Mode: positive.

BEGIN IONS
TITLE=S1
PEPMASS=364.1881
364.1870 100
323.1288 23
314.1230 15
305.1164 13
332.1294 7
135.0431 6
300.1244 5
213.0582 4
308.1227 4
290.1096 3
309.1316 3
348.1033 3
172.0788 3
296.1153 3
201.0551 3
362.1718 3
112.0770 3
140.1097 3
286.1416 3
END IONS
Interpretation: The ion is C21H27NNaO3+. This ion alone may not settle the call. Eluted at 7.2 min.

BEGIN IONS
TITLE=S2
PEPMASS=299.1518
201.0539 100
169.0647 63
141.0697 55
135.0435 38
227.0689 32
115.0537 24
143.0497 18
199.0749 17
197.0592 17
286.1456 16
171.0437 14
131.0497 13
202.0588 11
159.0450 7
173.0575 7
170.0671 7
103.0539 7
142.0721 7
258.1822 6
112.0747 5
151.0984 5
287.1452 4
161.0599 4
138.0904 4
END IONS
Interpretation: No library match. Ranked ion formulas (unconfirmed): C15H24ClN2O2+ (score 0.09, explains 70%). Fragments with one fitting formula: 141.0697 C11H9+, 115.0537 C9H7+, 103.0539 C8H7+. Eluted at 7.1 min.

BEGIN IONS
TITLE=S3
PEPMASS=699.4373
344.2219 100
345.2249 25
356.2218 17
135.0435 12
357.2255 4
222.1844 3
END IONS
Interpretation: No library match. Ranked ion formulas (unconfirmed): C43H59N2O6+ (score 0.12, explains 96%). Eluted at 7.4 min.

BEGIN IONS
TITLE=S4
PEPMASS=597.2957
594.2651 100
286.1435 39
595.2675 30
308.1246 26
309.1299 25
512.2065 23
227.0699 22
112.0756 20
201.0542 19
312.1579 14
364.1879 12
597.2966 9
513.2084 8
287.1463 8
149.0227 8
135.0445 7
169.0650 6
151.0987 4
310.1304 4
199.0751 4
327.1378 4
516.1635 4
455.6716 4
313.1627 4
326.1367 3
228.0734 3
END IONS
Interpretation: C36H41N2O6+; most likely C36H40N2O6 as [M+H]+. No structure assigned. Class: Benzodioxoles. Eluted at 7.2 min.
Ranked candidates for C36H40N2O6 [M+H]+: O=C(C1C=CC(C=Cc2ccc3c(c2)OCO3)C(C=Cc2ccc3c(c2)OCO3)C1C(=O)N1CCCCC1)N1CCCCC1 (0.05); Pipercyclobutanamide B, O=C(C=CC1C(C=CC=Cc2ccc3c(c2)OCO3)C(C(=O)N2CCCCC2)C1c1ccc2c(c1)OCO2)N1CCCCC1 (0.05); O=C(C=CC1C(C=Cc2ccc3c(c2)OCO3)C(C=Cc2ccc3c(c2)OCO3)C1C(=O)N1CCCCC1)N1CCCCC1 (0.03); none of these (0.87)
Peaks: m/z 597.2966 C36H41N2O6+ precursor; m/z 512.2065 C31H30NO6+; m/z 364.1879 C20H28O6+•; m/z 312.1579 C19H22NO3+; m/z 308.1246 C16H20O6+•; m/z 286.1435 C17H20NO3+; m/z 227.0699 C14H11O3+; m/z 201.0542 C12H9O3+; m/z 169.0650 C12H9O+; m/z 149.0227 C8H5O3+; m/z 112.0756 C6H10NO+

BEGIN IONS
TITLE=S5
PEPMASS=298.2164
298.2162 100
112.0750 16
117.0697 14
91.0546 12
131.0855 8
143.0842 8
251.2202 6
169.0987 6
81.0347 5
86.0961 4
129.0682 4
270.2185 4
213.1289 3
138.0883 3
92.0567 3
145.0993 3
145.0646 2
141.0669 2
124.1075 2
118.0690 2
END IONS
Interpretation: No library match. Ranked ion formulas (unconfirmed): C20H28NO+ (score 0.72, explains 41%). Top candidate: [M+H]+ of C20H27NO. If C20H28NO+: peaks explained: 145.0646 C10H9O+, 143.0842 C11H11+, 131.0855 C10H11+, 117.0697 C9H9+, 112.0750 C6H10NO+, 91.0546 C7H7+, 86.0961 C5H12N+. Eluted at 7.4 min.

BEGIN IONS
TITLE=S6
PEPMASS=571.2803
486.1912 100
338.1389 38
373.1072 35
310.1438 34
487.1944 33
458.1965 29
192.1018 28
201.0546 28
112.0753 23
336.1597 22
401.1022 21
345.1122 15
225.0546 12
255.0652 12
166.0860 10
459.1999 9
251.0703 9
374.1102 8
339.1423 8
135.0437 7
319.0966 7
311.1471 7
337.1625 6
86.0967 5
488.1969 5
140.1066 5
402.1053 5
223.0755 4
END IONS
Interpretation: [M+H]+ of C34H38N2O6; a weak lead is O=C(C1C=CC(c2ccc3c(c2)OCO3)C(C=Cc2ccc3c(c2)OCO3)C1C(=O)N1CCCCC1)N1CCCCC1 or something close to it. Class: Benzodioxoles. Eluted at 7.2 min.
Ranked candidates for C34H38N2O6 [M+H]+: O=C(C1C=CC(c2ccc3c(c2)OCO3)C(C=Cc2ccc3c(c2)OCO3)C1C(=O)N1CCCCC1)N1CCCCC1 (0.29); O=C(C1C=CC(c2ccc3c(c2)OCO3)C(C(=O)N2CCCCC2)C1C=Cc1ccc2c(c1)OCO2)N1CCCCC1 (0.13); Pipercyclobutanamide A(rel), O=C(C=CC1C(C=Cc2ccc3c(c2)OCO3)C(C(=O)N2CCCCC2)C1c1ccc2c(c1)OCO2)N1CCCCC1 (0.05); O=C(C=CC1C(c2ccc3c(c2)OCO3)C=CC(C(=O)N2CCCCC2)C1c1ccc2c(c1)OCO2)N1CCCCC1 (0.05); O=C(C1C(C=Cc2ccc3c(c2)OCO3)C(C=Cc2ccc3c(c2)OCO3)C1C(=O)N1CCCCC1)N1CCCCC1 (0.03); none of these (0.45)
Peaks: m/z 486.1912 C29H28NO6+; m/z 458.1965 C28H28NO5+; m/z 401.1022 C24H17O6+; m/z 373.1072 C23H17O5+; m/z 345.1122 C22H17O4+; m/z 338.1389 C20H20NO4+; m/z 336.1597 C21H22NO3+; m/z 319.0966 C20H15O4+; m/z 310.1438 C19H20NO3+; m/z 255.0652 C15H11O4+; m/z 251.0703 C16H11O3+; m/z 225.0546 C14H9O3+; m/z 223.0755 C15H11O2+; m/z 201.0546 C12H9O3+; m/z 192.1018 C11H14NO2+; m/z 166.0860 C9H12NO2+; m/z 140.1066 C8H14NO+; m/z 112.0753 C6H10NO+; m/z 86.0967 C5H12N+

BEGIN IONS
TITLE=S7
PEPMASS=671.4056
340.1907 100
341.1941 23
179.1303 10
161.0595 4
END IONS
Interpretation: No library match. Ranked ion formulas (unconfirmed): C41H55N2O6+ (score 0.15, explains 96%). Eluted at 7.0 min.

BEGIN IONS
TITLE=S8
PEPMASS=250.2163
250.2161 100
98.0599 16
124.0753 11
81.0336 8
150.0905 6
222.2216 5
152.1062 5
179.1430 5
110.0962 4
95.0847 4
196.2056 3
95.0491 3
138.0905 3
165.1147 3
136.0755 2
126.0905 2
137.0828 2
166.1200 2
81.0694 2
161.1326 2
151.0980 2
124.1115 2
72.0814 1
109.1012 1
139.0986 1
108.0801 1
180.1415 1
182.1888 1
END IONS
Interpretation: A weak lead: FA 12:2 amide of pyrrolidine, C16H27NO, [M+H]+. Eluted at 7.4 min.
Peaks: m/z 250.2161 C16H28NO+ precursor; m/z 222.2216 C15H28N+; m/z 196.2056 C13H26N+; m/z 179.1430 C12H19O+; m/z 165.1147 C10H15NO+•; m/z 161.1326 C12H17+; m/z 152.1062 C9H14NO+; m/z 151.0980 C9H13NO+•; m/z 150.0905 C9H12NO+; m/z 138.0905 C8H12NO+; m/z 137.0828 C8H11NO+•; m/z 136.0755 C8H10NO+; m/z 126.0905 C7H12NO+; m/z 124.1115 C8H14N+; m/z 124.0753 C7H10NO+; m/z 110.0962 C7H12N+; m/z 109.1012 C8H13+; m/z 108.0801 C7H10N+; m/z 98.0599 C5H8NO+; m/z 95.0847 C7H11+; m/z 95.0491 C6H7O+; m/z 81.0694 C6H9+; m/z 81.0336 C5H5O+; m/z 72.0814 C4H10N+

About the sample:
Source given for the study: food metagenome
Acquired on: maXis
Study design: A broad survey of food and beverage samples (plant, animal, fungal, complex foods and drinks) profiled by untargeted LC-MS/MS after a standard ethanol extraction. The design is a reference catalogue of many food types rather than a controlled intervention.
Run details: material: Black_pepper_dried; extract: ethanol-water (19:1); setting: solid material, frozen; method: C18 reverse phase UHPLC, ESI positive, Bruker maXis impact HD; food category: food_source_plant
Data set: GFOP - Food - Beverage - Data set 1
